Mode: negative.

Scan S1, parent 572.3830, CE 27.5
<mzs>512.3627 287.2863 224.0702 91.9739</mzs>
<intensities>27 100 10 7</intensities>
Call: Precursor loses C2H4O2 to 512.3627. Elutes at 3.3 min.

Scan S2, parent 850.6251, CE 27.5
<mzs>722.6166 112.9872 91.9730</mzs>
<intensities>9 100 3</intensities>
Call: Tentatively the lipid SM 42:6;O2 (C47H85N2O6P, [M+HCOO]-). What was isolated is the M+1 isotope of that ion. Elutes at 8.7 min.

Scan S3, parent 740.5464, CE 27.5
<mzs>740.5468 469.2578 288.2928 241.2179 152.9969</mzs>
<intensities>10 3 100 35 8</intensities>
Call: Formula candidates: C38H79NO10P- 0.32. Elutes at 8.9 min.

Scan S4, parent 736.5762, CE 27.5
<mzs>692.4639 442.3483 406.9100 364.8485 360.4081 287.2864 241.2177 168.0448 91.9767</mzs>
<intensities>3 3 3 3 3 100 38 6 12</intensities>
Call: Not annotated. Elutes at 9.6 min.

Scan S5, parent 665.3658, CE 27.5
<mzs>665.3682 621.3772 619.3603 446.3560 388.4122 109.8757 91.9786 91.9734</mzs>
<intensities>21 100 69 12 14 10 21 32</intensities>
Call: Precursor loses CO2 to 621.3772, CH2O2 to 619.3603. Elutes at 14.5 min.

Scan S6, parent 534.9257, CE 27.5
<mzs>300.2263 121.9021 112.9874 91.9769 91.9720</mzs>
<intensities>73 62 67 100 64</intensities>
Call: Reads as inorganic or metal-containing ion. Elutes at 14.5 min.

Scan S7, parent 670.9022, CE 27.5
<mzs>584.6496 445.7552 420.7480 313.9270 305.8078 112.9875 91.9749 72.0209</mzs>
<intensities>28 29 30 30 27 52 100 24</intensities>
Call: Reads as inorganic or metal-containing ion. Elutes at 26.2 min.

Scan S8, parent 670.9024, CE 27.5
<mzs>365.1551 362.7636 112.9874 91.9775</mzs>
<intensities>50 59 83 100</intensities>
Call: Reads as inorganic or metal-containing ion. Elutes at 26.8 min.

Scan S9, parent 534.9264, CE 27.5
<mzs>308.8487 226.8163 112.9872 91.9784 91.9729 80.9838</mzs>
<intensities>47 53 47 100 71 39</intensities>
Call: Reads as inorganic or metal-containing ion. Elutes at 30.9 min.

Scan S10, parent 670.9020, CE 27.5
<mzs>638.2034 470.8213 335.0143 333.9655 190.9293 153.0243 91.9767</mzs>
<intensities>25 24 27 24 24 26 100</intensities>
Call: Reads as inorganic or metal-containing ion. Elutes at 31.1 min.

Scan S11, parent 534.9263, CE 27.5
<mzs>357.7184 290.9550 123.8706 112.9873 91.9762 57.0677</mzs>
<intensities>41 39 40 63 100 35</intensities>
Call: Reads as inorganic or metal-containing ion. Elutes at 35.7 min.

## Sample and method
Acquired on: Thermo Q Exactive Orbitrap
Run details: run type: blank
Data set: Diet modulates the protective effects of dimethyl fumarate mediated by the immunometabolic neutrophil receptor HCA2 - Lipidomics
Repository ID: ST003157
